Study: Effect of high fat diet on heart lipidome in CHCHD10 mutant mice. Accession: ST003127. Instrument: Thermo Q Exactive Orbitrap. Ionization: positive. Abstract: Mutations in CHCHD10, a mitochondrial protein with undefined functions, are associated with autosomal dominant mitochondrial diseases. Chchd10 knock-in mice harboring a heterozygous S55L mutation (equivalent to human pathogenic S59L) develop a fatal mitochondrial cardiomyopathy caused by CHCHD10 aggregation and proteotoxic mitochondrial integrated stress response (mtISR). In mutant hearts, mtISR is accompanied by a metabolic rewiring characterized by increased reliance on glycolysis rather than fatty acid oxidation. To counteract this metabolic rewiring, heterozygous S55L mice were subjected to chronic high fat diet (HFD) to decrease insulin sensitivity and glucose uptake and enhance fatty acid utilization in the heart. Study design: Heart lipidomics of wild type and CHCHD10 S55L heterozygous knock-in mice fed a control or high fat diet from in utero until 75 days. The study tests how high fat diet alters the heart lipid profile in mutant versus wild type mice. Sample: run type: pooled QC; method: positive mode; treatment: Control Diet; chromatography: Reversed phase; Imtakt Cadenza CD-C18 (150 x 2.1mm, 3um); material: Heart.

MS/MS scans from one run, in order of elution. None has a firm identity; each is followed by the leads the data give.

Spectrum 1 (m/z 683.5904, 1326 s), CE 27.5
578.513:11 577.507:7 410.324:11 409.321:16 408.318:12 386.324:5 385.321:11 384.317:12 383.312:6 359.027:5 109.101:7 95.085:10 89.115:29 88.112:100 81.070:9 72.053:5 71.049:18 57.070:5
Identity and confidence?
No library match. Formula: undetermined. By mass alone: 109.101 C8H13+, 95.085 C7H11+, 88.112 C5H14N+, 81.070 C6H9+, 71.049 C4H7O+, 57.070 C4H9+.

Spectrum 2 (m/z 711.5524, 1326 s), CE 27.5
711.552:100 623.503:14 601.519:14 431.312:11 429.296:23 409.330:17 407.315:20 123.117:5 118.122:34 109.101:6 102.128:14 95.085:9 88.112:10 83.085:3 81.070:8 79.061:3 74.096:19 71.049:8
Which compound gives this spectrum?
The ion is C43H76NaO6+. Class: Glycerolipids. This scan alone may not settle the call. (p = 0.96).
Fragment ions: 71.049 = C4H7O+ | 81.070 = C6H9+ | 83.085 = C6H11+ | 95.085 = C7H11+ | 109.101 = C8H13+ | 123.117 = C9H15+ | 407.315 = C25H43O4+ | 409.330 = C25H45O4+ | 429.296 = C25H42NaO4+ | 431.312 = C25H44NaO4+ | 601.519 = C39H69O4+ | 623.503 = C41H67O4+ (loss of C2H9NaO2) | 711.552 = C43H76NaO6+ precursor

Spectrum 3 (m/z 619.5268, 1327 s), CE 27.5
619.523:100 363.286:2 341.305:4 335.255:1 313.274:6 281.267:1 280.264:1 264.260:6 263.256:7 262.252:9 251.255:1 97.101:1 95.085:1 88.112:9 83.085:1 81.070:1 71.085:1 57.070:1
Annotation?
The ion is C37H72NaO5+. Another ion of the same compound would help confirm this.

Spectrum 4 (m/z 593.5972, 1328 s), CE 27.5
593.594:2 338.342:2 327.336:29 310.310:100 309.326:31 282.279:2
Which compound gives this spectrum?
[M+H]+ of C38H76N2O2; probably CCCCCCCCCCCCCCCCCC(=O)NCCNC(=O)CCCCCCCCCCCCCCCCC or a near isomer. Class: Fatty Acyls. (p = 0.75).
Chance of each structure for C38H76N2O2 [M+H]+: CCCCCCCCCCCCCCCCCC(=O)NCCNC(=O)CCCCCCCCCCCCCCCCC 0.75 | something else 0.25
Fragment ions: 309.326 = C20H41N2+ | 310.310 = C20H40NO+ | 327.336 = C20H43N2O+ | 593.594 = C38H77N2O2+ precursor

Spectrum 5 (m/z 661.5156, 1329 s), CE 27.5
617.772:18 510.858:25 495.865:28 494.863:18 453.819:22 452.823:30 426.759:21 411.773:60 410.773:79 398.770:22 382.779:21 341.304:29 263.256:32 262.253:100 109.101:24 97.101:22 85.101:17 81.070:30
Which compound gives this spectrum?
The ion is C39H74KO5+. Another ion of the same compound would help confirm this. Much of the strong signal is not assigned to this ion.

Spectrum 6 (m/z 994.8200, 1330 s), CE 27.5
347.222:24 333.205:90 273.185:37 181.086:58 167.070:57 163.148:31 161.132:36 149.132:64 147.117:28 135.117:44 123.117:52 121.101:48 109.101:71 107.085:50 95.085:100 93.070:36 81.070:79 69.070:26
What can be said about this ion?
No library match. Formula: undetermined. By mass alone: 163.148 C12H19+, 161.132 C12H17+, 149.132 C11H17+, 147.117 C11H15+, 135.117 C10H15+, 123.117 C9H15+, 121.101 C9H13+, 109.101 C8H13+, 107.085 C8H11+, 95.085 C7H11+, 93.070 C7H9+, 81.070 C6H9+, 69.070 C5H9+.

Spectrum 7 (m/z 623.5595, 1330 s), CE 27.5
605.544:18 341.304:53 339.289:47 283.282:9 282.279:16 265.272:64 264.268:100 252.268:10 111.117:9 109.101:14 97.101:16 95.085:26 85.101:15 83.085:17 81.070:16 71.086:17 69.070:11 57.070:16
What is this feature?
The ion is C39H75O5+. Class: Glycerolipids. (p = 1.00).
Fragment ions: 57.070 = C4H9+ | 69.070 = C5H9+ | 71.086 = C5H11+ | 81.070 = C6H9+ | 83.085 = C6H11+ | 85.101 = C6H13+ | 95.085 = C7H11+ | 97.101 = C7H13+ | 109.101 = C8H13+ | 111.117 = C8H15+ | 339.289 = C21H39O3+ | 341.304 = C21H41O3+

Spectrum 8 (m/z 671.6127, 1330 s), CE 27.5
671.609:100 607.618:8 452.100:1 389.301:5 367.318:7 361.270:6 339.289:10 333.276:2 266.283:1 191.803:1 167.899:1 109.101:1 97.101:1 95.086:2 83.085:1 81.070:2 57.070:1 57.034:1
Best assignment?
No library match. Formula: undetermined. By mass alone: 109.101 C8H13+, 97.101 C7H13+, 95.086 C7H11+, 83.085 C6H11+, 81.070 C6H9+, 57.070 C4H9+, 57.034 C3H5O+. The spectrum may be mixed.

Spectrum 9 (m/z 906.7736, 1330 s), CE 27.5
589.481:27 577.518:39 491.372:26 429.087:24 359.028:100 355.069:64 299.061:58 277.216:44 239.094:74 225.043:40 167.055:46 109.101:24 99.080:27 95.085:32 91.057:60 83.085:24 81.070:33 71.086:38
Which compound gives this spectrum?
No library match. Formula: undetermined. By mass alone: 109.101 C8H13+, 99.080 C6H11O+, 95.085 C7H11+, 83.085 C6H11+, 81.070 C6H9+, 71.086 C5H11+. The spectrum may be mixed.

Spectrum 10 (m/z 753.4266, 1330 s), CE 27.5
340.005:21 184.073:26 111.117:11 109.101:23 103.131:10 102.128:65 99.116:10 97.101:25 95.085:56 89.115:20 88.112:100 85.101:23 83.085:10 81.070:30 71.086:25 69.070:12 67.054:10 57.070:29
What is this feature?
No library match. Formula: undetermined. By mass alone: 111.117 C8H15+, 109.101 C8H13+, 102.128 C6H16N+, 99.116 C7H15+, 97.101 C7H13+, 95.085 C7H11+, 88.112 C5H14N+, 85.101 C6H13+, 83.085 C6H11+, 81.070 C6H9+, 71.086 C5H11+, 69.070 C5H9+, 67.054 C5H7+, 57.070 C4H9+.

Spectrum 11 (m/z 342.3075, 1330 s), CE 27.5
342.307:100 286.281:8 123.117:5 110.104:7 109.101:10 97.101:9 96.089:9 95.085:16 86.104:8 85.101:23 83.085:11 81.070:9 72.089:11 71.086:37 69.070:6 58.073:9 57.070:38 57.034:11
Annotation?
Probably MG 18:0, C21H42O4, as [M+H-H2O]+. The selected precursor is its M+1 isotope peak. (p = 0.73)

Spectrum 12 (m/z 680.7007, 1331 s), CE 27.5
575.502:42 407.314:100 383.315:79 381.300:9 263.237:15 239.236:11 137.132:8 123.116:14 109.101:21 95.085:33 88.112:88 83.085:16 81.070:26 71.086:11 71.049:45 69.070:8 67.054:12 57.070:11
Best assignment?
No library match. Formula: undetermined. By mass alone: 137.132 C10H17+, 123.116 C9H15+, 109.101 C8H13+, 95.085 C7H11+, 88.112 C5H14N+, 83.085 C6H11+, 81.070 C6H9+, 71.086 C5H11+, 71.049 C4H7O+, 69.070 C5H9+, 67.054 C5H7+, 57.070 C4H9+. The spectrum may be mixed.

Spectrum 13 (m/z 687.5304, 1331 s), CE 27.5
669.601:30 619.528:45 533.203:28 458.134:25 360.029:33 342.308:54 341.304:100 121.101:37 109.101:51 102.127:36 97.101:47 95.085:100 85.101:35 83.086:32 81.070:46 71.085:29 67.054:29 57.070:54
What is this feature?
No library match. Formula: undetermined. By mass alone: 121.101 C9H13+, 109.101 C8H13+, 102.127 C6H16N+, 97.101 C7H13+, 95.085 C7H11+, 85.101 C6H13+, 83.086 C6H11+, 81.070 C6H9+, 71.085 C5H11+, 67.054 C5H7+, 57.070 C4H9+.

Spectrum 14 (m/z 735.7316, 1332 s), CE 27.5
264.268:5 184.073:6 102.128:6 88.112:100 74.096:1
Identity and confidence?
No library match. Tentative formulas, best first: C47H95N2O3+ (score 0.53, explains 86%). The first would be C47H94N2O3 as [M+H]+. Assuming C47H95N2O3+: main product ions: 264.268 C18H34N+, 102.128 C6H16N+, 88.112 C5H14N+.

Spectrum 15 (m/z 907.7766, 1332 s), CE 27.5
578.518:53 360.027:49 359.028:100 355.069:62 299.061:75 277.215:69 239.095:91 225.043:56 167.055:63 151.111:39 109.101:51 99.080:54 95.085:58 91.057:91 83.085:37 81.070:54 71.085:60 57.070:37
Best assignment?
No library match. Formula: undetermined. By mass alone: 151.111 C10H15O+, 109.101 C8H13+, 99.080 C6H11O+, 95.085 C7H11+, 83.085 C6H11+, 81.070 C6H9+, 71.085 C5H11+, 57.070 C4H9+. The spectrum may be mixed.

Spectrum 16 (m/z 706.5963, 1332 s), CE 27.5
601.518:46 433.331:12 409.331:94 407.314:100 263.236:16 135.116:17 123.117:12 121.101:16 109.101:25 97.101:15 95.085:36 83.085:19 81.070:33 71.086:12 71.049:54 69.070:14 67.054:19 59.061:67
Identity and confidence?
Ion C43H80NO6+, likely [M+NH4]+ of C43H76O6; structure open. (p = 0.89).
Fragment ions: 67.054 = C5H7+ | 69.070 = C5H9+ | 71.049 = C4H7O+ | 71.086 = C5H11+ | 81.070 = C6H9+ | 83.085 = C6H11+ | 95.085 = C7H11+ | 97.101 = C7H13+ | 109.101 = C8H13+ | 121.101 = C9H13+ | 123.117 = C9H15+ | 135.116 = C10H15+ | 263.236 = C18H31O+ | 407.314 = C25H43O4+ | 409.331 = C25H45O4+ | 433.331 = C27H45O4+ | 601.518 = C39H69O4+

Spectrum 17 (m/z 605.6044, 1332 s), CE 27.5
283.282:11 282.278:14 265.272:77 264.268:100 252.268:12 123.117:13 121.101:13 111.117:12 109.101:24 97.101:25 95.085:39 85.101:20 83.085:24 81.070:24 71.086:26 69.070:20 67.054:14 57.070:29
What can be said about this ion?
A weak lead: Cer 40:1;O2, C40H79NO3, [M+H-H2O]+. The selected precursor is its M+1 isotope peak. (p = 0.58) The spectrum may be mixed.

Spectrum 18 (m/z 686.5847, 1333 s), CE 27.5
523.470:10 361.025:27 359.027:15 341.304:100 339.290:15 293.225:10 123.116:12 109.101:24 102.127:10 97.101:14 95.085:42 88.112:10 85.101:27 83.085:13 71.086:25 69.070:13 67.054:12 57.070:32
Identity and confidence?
A weak lead: Cer 42:2;O2, C42H81NO3, [M+K]+. Another ion of the same compound would help confirm this. (p = 0.52).
Fragment ions: 57.070 = C4H9+ | 67.054 = C5H7+ | 69.070 = C5H9+ | 71.086 = C5H11+ | 83.085 = C6H11+ | 85.101 = C6H13+ | 88.112 = C5H14N+ | 95.085 = C7H11+ | 97.101 = C7H13+ | 102.127 = C6H16N+ | 109.101 = C8H13+ | 123.116 = C9H15+ | 339.290 = C21H39O3+ | 341.304 = C21H41O3+

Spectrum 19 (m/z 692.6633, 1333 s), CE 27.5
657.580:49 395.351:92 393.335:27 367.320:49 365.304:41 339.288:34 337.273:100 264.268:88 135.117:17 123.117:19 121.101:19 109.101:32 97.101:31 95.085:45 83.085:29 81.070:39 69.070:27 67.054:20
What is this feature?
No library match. Tentative formulas, best first: C43H86N3O3+ (score 0.17, explains 94%). By mass alone: 135.117 C10H15+, 123.117 C9H15+, 121.101 C9H13+, 109.101 C8H13+, 97.101 C7H13+, 95.085 C7H11+, 83.085 C6H11+, 81.070 C6H9+, 69.070 C5H9+, 67.054 C5H7+. The spectrum may be mixed.

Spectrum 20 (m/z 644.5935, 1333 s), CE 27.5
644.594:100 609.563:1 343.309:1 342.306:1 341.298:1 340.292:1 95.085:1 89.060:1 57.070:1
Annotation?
The ion is C40H79NNaO3+. Another ion of the same compound would help confirm this.

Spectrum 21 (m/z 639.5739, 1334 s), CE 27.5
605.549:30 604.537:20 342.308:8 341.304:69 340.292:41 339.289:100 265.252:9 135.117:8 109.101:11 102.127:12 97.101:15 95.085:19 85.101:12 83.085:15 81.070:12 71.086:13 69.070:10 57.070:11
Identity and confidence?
Tentative composition C39H76NO5+.

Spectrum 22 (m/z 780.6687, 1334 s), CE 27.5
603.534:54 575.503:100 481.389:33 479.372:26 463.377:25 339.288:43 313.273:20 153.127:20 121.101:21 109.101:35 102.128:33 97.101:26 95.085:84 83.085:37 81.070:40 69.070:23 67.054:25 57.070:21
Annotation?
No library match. Formula: undetermined. By mass alone: 153.127 C10H17O+, 121.101 C9H13+, 109.101 C8H13+, 102.128 C6H16N+, 97.101 C7H13+, 95.085 C7H11+, 83.085 C6H11+, 81.070 C6H9+, 69.070 C5H9+, 67.054 C5H7+, 57.070 C4H9+.

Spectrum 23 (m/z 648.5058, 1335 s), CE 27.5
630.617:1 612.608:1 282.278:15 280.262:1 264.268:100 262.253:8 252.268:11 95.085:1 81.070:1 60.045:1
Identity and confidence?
Tentative composition C43H67O4+. The selected precursor is its M+1 isotope peak. The spectrum may be mixed.

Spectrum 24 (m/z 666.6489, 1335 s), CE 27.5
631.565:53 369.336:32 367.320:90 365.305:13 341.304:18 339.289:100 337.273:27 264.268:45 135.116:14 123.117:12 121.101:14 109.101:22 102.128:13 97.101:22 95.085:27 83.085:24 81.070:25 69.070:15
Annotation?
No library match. Formula: undetermined. By mass alone: 135.116 C10H15+, 123.117 C9H15+, 121.101 C9H13+, 109.101 C8H13+, 102.128 C6H16N+, 97.101 C7H13+, 95.085 C7H11+, 83.085 C6H11+, 81.070 C6H9+, 69.070 C5H9+. The spectrum may be mixed.

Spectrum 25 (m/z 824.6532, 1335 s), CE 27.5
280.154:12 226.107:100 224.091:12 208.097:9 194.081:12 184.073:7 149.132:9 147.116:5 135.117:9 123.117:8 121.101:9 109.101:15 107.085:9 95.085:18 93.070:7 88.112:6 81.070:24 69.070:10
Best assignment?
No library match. Formula: undetermined. By mass alone: 149.132 C11H17+, 147.116 C11H15+, 135.117 C10H15+, 123.117 C9H15+, 121.101 C9H13+, 109.101 C8H13+, 107.085 C8H11+, 95.085 C7H11+, 93.070 C7H9+, 88.112 C5H14N+, 81.070 C6H9+, 69.070 C5H9+.
